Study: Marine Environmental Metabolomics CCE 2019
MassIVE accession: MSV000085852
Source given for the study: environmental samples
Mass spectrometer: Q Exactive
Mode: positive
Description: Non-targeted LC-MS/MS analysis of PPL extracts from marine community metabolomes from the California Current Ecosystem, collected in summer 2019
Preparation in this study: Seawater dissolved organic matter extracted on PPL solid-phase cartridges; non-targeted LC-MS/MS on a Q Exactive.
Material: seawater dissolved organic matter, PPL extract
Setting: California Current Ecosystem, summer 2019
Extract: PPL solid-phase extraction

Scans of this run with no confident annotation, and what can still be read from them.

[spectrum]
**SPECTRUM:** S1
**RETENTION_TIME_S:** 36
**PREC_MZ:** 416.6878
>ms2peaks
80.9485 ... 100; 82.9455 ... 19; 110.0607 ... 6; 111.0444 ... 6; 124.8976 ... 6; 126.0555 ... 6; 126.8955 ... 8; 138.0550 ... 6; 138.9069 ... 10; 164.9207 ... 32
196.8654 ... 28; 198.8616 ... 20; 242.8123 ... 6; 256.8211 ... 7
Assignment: Reads as inorganic or metal-containing ion. Confidence 0.80.

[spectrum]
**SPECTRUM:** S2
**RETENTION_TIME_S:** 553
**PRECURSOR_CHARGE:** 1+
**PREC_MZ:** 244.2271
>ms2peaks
77.9402 ... 6; 81.0706 ... 7 C6H9+; 95.0862 ... 11 C7H11+; 109.1011 ... 7 C8H13+; 114.0552 ... 9; 129.8366 ... 6; 139.1620 ... 5; 184.1207 ... 8; 185.1320 ... 6; 202.1233 ... 18
212.1666 ... 7; 227.0851 ... 16; 227.2006 ... 100 C14H27O2+ loss of NH3; 244.2274 ... 20 C14H30NO2+ precursor
Assignment: Ion formula C14H30NO2+; adduct and structure open. Likely class: Organonitrogen compounds. This scan alone may not settle the call. Confidence 0.98.

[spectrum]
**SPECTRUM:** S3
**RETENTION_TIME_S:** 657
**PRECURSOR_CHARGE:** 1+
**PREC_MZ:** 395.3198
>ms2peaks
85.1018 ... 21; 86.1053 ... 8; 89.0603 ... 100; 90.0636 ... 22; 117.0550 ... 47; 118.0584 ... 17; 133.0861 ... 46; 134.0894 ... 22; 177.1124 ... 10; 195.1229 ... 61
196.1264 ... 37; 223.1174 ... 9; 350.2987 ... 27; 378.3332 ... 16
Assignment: C20H44NO6+; most likely C20H40O6 as [M+NH4]+. No structure assigned. What was isolated is the M+1 isotope of that ion. Confidence 0.83.

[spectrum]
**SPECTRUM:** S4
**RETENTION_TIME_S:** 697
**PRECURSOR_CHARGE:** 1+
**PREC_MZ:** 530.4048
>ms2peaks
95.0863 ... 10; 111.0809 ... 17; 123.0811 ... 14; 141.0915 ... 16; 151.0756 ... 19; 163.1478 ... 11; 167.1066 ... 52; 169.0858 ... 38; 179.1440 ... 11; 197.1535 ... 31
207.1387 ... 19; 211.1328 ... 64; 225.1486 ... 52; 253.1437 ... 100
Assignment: Low-mass fragments fit 141.0915 C8H13O2+, 123.0811 C8H11O+, 111.0809 C7H11O+, 95.0863 C7H11+. No formula scored well. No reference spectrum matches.
